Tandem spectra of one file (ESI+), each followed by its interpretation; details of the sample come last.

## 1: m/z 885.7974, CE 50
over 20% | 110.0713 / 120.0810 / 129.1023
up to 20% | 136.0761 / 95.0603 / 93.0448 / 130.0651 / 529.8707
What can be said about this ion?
Small ions: 130.0651 C9H8N+, 129.1023 C6H13N2O+, 120.0810 C8H10N+, 110.0713 C5H8N3+, 95.0603 C5H7N2+, 93.0448 C5H5N2+. Possible markers: 120.0810 (phenylalanine immonium), 110.0713 (histidine immonium). Elutes at 15.0 min.

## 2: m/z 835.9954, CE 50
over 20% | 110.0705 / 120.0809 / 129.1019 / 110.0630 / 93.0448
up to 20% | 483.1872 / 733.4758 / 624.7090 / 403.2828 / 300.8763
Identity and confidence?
Small ions: 129.1019 C6H13N2O+, 120.0809 C8H10N+, 93.0448 C5H5N2+. Possible markers: 120.0809 (phenylalanine immonium). The spectrum may be mixed. Elutes at 15.1 min.

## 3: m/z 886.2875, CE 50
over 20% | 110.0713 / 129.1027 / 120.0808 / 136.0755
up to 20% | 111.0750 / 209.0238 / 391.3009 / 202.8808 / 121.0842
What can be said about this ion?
Small ions: 136.0755 C8H10NO+, 120.0808 C8H10N+, 110.0713 C5H8N3+. Possible markers: 136.0755 (tyrosine immonium), 120.0808 (phenylalanine immonium), 110.0713 (histidine immonium). The spectrum may be mixed. Elutes at 15.2 min.

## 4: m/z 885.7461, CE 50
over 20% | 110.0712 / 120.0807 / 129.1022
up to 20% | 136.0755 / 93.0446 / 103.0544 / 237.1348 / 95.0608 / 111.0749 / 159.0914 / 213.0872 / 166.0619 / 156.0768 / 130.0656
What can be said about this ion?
Small ions: 159.0914 C10H11N2+, 156.0768 C6H10N3O2+, 136.0755 C8H10NO+, 129.1022 C6H13N2O+, 120.0807 C8H10N+, 110.0712 C5H8N3+, 103.0544 C8H7+, 95.0608 C5H7N2+, 93.0446 C5H5N2+. Possible markers: 136.0755 (tyrosine immonium), 120.0807 (phenylalanine immonium), 110.0712 (histidine immonium). The spectrum may be mixed. Elutes at 15.4 min.

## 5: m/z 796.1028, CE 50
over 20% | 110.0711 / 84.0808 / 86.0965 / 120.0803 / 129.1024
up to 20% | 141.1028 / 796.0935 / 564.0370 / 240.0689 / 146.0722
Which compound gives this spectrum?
Small ions: 129.1024 C6H13N2O+, 120.0803 C8H10N+, 110.0711 C5H8N3+, 86.0965 C5H12N+, 84.0808 C5H10N+. Possible markers: 120.0803 (phenylalanine immonium), 110.0711 (histidine immonium), 86.0965 (leucine or isoleucine immonium). The spectrum may be mixed. Elutes at 15.4 min.

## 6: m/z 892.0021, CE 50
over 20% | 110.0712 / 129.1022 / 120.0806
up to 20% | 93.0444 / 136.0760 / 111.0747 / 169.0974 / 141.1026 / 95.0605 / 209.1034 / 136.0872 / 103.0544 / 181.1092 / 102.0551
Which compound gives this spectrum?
Small ions: 169.0974 C8H13N2O2+, 141.1026 C7H13N2O+, 136.0760 C8H10NO+, 129.1022 C6H13N2O+, 120.0806 C8H10N+, 110.0712 C5H8N3+, 95.0605 C5H7N2+, 93.0444 C5H5N2+. Possible markers: 120.0806 (phenylalanine immonium), 110.0712 (histidine immonium). The spectrum may be mixed. Elutes at 15.4 min.

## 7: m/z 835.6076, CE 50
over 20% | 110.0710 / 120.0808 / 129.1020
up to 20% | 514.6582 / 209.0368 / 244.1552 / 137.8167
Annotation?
Small ions: 129.1020 C6H13N2O+, 120.0808 C8H10N+, 110.0710 C5H8N3+. Possible markers: 120.0808 (phenylalanine immonium), 110.0710 (histidine immonium). The spectrum may be mixed. Elutes at 15.6 min.

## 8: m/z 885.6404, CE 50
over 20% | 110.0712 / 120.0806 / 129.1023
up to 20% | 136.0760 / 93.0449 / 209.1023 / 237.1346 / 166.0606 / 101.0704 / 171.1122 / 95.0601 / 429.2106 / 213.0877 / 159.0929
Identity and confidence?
Small ions: 171.1122 C8H15N2O2+, 166.0606 C7H8N3O2+, 136.0760 C8H10NO+, 129.1023 C6H13N2O+, 120.0806 C8H10N+, 110.0712 C5H8N3+, 101.0704 C4H9N2O+, 95.0601 C5H7N2+, 93.0449 C5H5N2+. Possible markers: 120.0806 (phenylalanine immonium), 110.0712 (histidine immonium). Elutes at 15.6 min.

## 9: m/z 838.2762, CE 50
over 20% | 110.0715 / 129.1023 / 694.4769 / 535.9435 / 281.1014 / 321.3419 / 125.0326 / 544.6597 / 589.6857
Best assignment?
Small ions: 129.1023 C6H13N2O+, 110.0715 C5H8N3+. Possible markers: 110.0715 (histidine immonium). The spectrum may be mixed. Elutes at 15.7 min.

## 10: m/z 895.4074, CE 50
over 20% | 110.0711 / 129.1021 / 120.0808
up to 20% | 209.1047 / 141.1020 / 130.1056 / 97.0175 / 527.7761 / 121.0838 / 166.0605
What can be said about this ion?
Small ions: 141.1020 C7H13N2O+, 129.1021 C6H13N2O+, 120.0808 C8H10N+, 110.0711 C5H8N3+. Possible markers: 120.0808 (phenylalanine immonium), 110.0711 (histidine immonium). Elutes at 15.8 min.

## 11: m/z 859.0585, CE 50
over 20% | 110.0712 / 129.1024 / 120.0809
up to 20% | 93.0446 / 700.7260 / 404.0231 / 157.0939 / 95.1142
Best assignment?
Small ions: 129.1024 C6H13N2O+, 120.0809 C8H10N+, 110.0712 C5H8N3+, 93.0446 C5H5N2+. Possible markers: 120.0809 (phenylalanine immonium), 110.0712 (histidine immonium). The spectrum may be mixed. Elutes at 15.8 min.

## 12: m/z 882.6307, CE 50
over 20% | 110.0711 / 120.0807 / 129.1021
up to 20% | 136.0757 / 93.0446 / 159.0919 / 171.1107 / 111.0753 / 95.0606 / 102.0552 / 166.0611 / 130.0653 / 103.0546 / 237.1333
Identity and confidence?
Small ions: 159.0919 C10H11N2+, 136.0757 C8H10NO+, 130.0653 C9H8N+, 129.1021 C6H13N2O+, 120.0807 C8H10N+, 110.0711 C5H8N3+, 102.0552 C4H8NO2+, 95.0606 C5H7N2+, 93.0446 C5H5N2+. Possible markers: 120.0807 (phenylalanine immonium), 110.0711 (histidine immonium). The spectrum may be mixed. Elutes at 15.8 min.

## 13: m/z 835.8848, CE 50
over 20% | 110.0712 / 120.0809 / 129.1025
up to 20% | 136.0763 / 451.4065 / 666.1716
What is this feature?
Small ions: 129.1025 C6H13N2O+, 120.0809 C8H10N+, 110.0712 C5H8N3+. Possible markers: 120.0809 (phenylalanine immonium), 110.0712 (histidine immonium). The spectrum may be mixed. Elutes at 16.1 min.

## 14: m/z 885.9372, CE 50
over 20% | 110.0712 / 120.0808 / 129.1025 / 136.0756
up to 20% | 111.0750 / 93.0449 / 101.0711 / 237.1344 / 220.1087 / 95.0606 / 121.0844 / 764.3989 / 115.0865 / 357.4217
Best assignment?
Small ions: 136.0756 C8H10NO+, 129.1025 C6H13N2O+, 120.0808 C8H10N+, 115.0865 C5H11N2O+, 110.0712 C5H8N3+, 101.0711 C4H9N2O+, 95.0606 C5H7N2+, 93.0449 C5H5N2+. Possible markers: 136.0756 (tyrosine immonium), 120.0808 (phenylalanine immonium), 110.0712 (histidine immonium). Elutes at 16.1 min.

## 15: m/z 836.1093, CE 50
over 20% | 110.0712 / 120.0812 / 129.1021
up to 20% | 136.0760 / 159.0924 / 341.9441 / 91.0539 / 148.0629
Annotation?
Small ions: 136.0760 C8H10NO+, 129.1021 C6H13N2O+, 110.0712 C5H8N3+, 91.0539 C7H7+. Possible markers: 110.0712 (histidine immonium). The spectrum may be mixed. Elutes at 16.5 min.

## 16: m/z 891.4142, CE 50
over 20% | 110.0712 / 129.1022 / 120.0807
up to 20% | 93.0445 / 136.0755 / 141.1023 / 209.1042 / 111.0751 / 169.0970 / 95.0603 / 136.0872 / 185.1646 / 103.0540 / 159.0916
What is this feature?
Small ions: 169.0970 C8H13N2O2+, 141.1023 C7H13N2O+, 136.0755 C8H10NO+, 129.1022 C6H13N2O+, 120.0807 C8H10N+, 110.0712 C5H8N3+, 95.0603 C5H7N2+, 93.0445 C5H5N2+. Possible markers: 120.0807 (phenylalanine immonium), 110.0712 (histidine immonium). The spectrum may be mixed. Elutes at 16.6 min.

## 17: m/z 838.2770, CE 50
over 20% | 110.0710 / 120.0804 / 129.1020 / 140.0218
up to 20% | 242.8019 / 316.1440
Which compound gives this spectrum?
Small ions: 129.1020 C6H13N2O+, 120.0804 C8H10N+, 110.0710 C5H8N3+. Possible markers: 120.0804 (phenylalanine immonium), 110.0710 (histidine immonium). The spectrum may be mixed. Elutes at 16.6 min.

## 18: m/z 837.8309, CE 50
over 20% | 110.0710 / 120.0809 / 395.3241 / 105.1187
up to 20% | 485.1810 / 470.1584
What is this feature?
Small ions: 120.0809 C8H10N+, 110.0710 C5H8N3+. Possible markers: 120.0809 (phenylalanine immonium), 110.0710 (histidine immonium). The spectrum may be mixed. Elutes at 16.8 min.

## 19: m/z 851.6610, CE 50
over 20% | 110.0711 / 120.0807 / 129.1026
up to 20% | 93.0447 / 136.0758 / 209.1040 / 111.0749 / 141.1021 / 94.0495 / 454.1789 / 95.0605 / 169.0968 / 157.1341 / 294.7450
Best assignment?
Small ions: 141.1021 C7H13N2O+, 136.0758 C8H10NO+, 120.0807 C8H10N+, 110.0711 C5H8N3+, 93.0447 C5H5N2+. Possible markers: 120.0807 (phenylalanine immonium), 110.0711 (histidine immonium). The spectrum may be mixed. Elutes at 16.8 min.

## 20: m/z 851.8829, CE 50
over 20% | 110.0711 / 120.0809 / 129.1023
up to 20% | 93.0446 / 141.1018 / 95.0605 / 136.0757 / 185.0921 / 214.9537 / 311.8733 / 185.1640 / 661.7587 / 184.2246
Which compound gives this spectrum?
Small ions: 141.1018 C7H13N2O+, 136.0757 C8H10NO+, 129.1023 C6H13N2O+, 120.0809 C8H10N+, 110.0711 C5H8N3+, 95.0605 C5H7N2+, 93.0446 C5H5N2+. Possible markers: 120.0809 (phenylalanine immonium), 110.0711 (histidine immonium). The spectrum may be mixed. Elutes at 16.8 min.

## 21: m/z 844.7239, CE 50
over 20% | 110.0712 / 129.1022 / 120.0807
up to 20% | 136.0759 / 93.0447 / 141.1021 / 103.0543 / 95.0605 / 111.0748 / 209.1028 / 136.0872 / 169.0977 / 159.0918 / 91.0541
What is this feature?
Small ions: 141.1021 C7H13N2O+, 136.0759 C8H10NO+, 129.1022 C6H13N2O+, 120.0807 C8H10N+, 110.0712 C5H8N3+, 103.0543 C8H7+, 95.0605 C5H7N2+, 93.0447 C5H5N2+. Possible markers: 120.0807 (phenylalanine immonium), 110.0712 (histidine immonium). The spectrum may be mixed. Elutes at 17.1 min.

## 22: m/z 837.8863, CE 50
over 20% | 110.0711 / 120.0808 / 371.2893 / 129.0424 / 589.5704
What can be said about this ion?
Small ions: 120.0808 C8H10N+, 110.0711 C5H8N3+. Possible markers: 120.0808 (phenylalanine immonium), 110.0711 (histidine immonium). The spectrum may be mixed. Elutes at 17.3 min.

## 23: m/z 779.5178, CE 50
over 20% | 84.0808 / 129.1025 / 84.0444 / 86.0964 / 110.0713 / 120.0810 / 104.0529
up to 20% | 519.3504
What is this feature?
Small ions: 129.1025 C6H13N2O+, 120.0810 C8H10N+, 110.0713 C5H8N3+, 86.0964 C5H12N+, 84.0808 C5H10N+, 84.0444 C4H6NO+. Possible markers: 120.0810 (phenylalanine immonium), 110.0713 (histidine immonium), 86.0964 (leucine or isoleucine immonium). The spectrum may be mixed. Elutes at 17.3 min.

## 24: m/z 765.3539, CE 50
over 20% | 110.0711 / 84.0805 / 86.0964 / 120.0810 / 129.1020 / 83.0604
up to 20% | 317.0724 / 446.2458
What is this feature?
Small ions: 129.1020 C6H13N2O+, 120.0810 C8H10N+, 110.0711 C5H8N3+, 86.0964 C5H12N+, 84.0805 C5H10N+, 83.0604 C4H7N2+. Possible markers: 120.0810 (phenylalanine immonium), 110.0711 (histidine immonium), 86.0964 (leucine or isoleucine immonium). Elutes at 17.3 min.

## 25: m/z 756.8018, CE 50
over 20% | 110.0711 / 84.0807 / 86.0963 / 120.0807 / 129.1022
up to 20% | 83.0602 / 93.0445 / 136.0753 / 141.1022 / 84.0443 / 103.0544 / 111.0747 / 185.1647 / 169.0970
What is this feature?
Small ions: 141.1022 C7H13N2O+, 136.0753 C8H10NO+, 129.1022 C6H13N2O+, 120.0807 C8H10N+, 110.0711 C5H8N3+, 103.0544 C8H7+, 93.0445 C5H5N2+, 86.0963 C5H12N+, 84.0807 C5H10N+, 84.0443 C4H6NO+, 83.0602 C4H7N2+. Possible markers: 120.0807 (phenylalanine immonium), 110.0711 (histidine immonium), 86.0963 (leucine or isoleucine immonium). The spectrum may be mixed. Elutes at 17.4 min.

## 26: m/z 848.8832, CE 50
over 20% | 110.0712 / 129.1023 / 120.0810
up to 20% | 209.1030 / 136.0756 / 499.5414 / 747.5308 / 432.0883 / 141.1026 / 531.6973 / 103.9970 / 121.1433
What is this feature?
Small ions: 141.1026 C7H13N2O+, 136.0756 C8H10NO+, 129.1023 C6H13N2O+, 120.0810 C8H10N+, 110.0712 C5H8N3+. Possible markers: 120.0810 (phenylalanine immonium), 110.0712 (histidine immonium). The spectrum may be mixed. Elutes at 17.4 min.

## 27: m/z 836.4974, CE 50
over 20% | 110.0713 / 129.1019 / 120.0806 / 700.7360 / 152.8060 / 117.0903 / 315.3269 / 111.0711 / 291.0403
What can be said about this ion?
Small ions: 129.1019 C6H13N2O+, 120.0806 C8H10N+, 110.0713 C5H8N3+. Possible markers: 120.0806 (phenylalanine immonium), 110.0713 (histidine immonium). The spectrum may be mixed. Elutes at 17.4 min.

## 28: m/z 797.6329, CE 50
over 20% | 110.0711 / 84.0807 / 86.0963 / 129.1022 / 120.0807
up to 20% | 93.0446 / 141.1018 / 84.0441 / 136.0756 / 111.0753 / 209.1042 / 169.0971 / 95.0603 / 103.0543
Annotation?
Small ions: 169.0971 C8H13N2O2+, 141.1018 C7H13N2O+, 136.0756 C8H10NO+, 129.1022 C6H13N2O+, 120.0807 C8H10N+, 110.0711 C5H8N3+, 95.0603 C5H7N2+, 93.0446 C5H5N2+, 86.0963 C5H12N+, 84.0807 C5H10N+, 84.0441 C4H6NO+. Possible markers: 120.0807 (phenylalanine immonium), 110.0711 (histidine immonium), 86.0963 (leucine or isoleucine immonium). The spectrum may be mixed. Elutes at 17.4 min.

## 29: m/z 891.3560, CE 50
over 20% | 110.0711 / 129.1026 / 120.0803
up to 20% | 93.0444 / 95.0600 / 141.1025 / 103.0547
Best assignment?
Small ions: 141.1025 C7H13N2O+, 129.1026 C6H13N2O+, 120.0803 C8H10N+, 110.0711 C5H8N3+, 95.0600 C5H7N2+, 93.0444 C5H5N2+. Possible markers: 120.0803 (phenylalanine immonium), 110.0711 (histidine immonium). The spectrum may be mixed. Elutes at 17.6 min.

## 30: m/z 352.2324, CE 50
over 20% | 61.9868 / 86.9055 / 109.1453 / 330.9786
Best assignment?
Ion formula probably C16H34NO7+. Some main peaks are unassigned, so the spectrum may be mixed. Elutes at 18.3 min.

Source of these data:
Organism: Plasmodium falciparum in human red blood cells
Acquired on: Thermo Orbitrap Exploris 240
Dose: 41 µM
Strain: PfD7-GFP
Health: infected
Material: red blood cells
Time: 8 h
Sample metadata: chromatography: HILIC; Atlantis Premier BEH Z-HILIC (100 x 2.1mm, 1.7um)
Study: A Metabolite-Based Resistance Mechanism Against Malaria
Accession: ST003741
